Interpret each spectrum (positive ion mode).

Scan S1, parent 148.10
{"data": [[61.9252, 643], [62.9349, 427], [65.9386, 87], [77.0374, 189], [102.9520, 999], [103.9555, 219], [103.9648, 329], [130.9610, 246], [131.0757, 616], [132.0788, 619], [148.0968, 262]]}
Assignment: Likely inorganic or metal-containing ion. A better scan would help confirm this. Elutes at 13.8 min.

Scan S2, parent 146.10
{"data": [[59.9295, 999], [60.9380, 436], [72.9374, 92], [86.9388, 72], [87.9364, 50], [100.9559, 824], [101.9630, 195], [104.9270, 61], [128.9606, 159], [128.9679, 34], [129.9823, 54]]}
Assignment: Likely inorganic or metal-containing ion. Elutes at 13.8 min.

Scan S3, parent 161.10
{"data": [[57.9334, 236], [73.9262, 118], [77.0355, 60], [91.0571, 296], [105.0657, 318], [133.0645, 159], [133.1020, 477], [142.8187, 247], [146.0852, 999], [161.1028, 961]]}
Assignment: Unassigned. Elutes at 13.8 min.

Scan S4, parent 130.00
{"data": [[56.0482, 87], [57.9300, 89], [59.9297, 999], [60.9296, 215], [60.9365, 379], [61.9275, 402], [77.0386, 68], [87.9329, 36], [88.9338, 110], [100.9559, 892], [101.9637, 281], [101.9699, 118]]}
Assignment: Likely inorganic or metal-containing ion. Elutes at 13.8 min.

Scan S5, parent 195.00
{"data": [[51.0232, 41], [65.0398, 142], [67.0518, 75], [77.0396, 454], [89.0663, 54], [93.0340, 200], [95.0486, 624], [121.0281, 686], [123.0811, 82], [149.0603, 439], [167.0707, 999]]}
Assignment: Unknown. Elutes at 13.8 min.

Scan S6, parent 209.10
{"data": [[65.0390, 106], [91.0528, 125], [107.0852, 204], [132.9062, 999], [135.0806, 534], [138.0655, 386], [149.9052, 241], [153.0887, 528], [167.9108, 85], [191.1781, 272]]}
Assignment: Likely inorganic or metal-containing ion. A better scan would help confirm this. Elutes at 13.8 min.

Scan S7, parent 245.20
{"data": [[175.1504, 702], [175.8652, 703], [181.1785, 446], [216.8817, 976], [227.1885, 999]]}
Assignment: Likely inorganic or metal-containing ion. A better scan would help confirm this. Elutes at 13.9 min.

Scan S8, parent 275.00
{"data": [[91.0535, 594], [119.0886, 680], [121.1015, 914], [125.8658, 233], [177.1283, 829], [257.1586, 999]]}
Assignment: Likely inorganic or metal-containing ion. A better scan would help confirm this. Elutes at 13.9 min.

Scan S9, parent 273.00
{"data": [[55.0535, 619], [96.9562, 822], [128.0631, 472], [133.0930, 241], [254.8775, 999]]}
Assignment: Likely inorganic or metal-containing ion. A better scan would help confirm this. Elutes at 13.9 min.

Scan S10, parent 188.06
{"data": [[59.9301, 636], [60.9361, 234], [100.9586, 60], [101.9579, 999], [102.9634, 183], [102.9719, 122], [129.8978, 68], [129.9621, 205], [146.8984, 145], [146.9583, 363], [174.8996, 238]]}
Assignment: Likely inorganic or metal-containing ion. Elutes at 13.9 min.

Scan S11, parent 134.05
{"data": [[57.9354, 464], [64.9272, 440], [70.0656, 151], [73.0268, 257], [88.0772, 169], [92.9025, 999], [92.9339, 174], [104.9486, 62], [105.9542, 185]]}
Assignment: Likely inorganic or metal-containing ion. A better scan would help confirm this. Elutes at 13.9 min.

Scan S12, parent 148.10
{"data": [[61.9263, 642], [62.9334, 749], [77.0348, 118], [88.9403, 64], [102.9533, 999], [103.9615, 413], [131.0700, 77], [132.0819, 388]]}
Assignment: Likely inorganic or metal-containing ion. Elutes at 13.9 min.

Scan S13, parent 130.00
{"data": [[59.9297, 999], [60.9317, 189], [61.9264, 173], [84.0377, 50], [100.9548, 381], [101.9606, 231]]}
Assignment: Likely inorganic or metal-containing ion. Elutes at 13.9 min.

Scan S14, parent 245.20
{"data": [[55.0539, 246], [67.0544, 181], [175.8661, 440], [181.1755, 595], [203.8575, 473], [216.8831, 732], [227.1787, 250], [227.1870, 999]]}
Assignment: Likely inorganic or metal-containing ion. A better scan would help confirm this. Elutes at 13.9 min.

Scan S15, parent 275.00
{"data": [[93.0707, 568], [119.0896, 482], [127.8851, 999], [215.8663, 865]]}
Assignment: Likely inorganic or metal-containing ion. A better scan would help confirm this. Elutes at 13.9 min.

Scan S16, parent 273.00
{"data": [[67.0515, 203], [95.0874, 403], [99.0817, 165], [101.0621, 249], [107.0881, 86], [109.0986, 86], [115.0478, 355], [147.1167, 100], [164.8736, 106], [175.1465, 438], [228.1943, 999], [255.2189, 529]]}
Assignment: Likely inorganic or metal-containing ion. A better scan would help confirm this. Elutes at 13.9 min.

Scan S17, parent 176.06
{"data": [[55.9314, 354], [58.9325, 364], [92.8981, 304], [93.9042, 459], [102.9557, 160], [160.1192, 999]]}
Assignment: Likely inorganic or metal-containing ion. A better scan would help confirm this. Elutes at 13.9 min.

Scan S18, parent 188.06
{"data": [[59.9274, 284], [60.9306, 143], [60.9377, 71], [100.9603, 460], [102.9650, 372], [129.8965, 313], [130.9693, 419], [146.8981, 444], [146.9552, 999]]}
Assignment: Likely inorganic or metal-containing ion. A better scan would help confirm this. Elutes at 13.9 min.

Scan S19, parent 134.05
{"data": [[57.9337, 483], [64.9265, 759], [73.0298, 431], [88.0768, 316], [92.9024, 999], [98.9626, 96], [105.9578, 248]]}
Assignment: Likely inorganic or metal-containing ion. Elutes at 13.9 min.

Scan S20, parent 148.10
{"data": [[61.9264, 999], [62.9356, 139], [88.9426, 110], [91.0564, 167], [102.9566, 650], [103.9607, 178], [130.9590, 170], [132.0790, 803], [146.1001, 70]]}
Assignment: Likely inorganic or metal-containing ion. Elutes at 13.9 min.

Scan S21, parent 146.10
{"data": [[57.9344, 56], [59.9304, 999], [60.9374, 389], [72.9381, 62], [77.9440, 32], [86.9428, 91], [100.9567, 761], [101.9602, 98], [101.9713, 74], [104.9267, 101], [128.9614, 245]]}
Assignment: Likely inorganic or metal-containing ion. Elutes at 13.9 min.

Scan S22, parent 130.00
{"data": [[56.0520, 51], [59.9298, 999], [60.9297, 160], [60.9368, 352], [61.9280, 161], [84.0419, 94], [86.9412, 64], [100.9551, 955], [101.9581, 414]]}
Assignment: Likely inorganic or metal-containing ion. Elutes at 13.9 min.

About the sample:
MS platform: ABI Sciex 5600 TripleTOF
Preparation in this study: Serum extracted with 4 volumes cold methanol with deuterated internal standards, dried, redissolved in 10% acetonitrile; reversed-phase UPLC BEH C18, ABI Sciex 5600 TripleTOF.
Run type: standard
Run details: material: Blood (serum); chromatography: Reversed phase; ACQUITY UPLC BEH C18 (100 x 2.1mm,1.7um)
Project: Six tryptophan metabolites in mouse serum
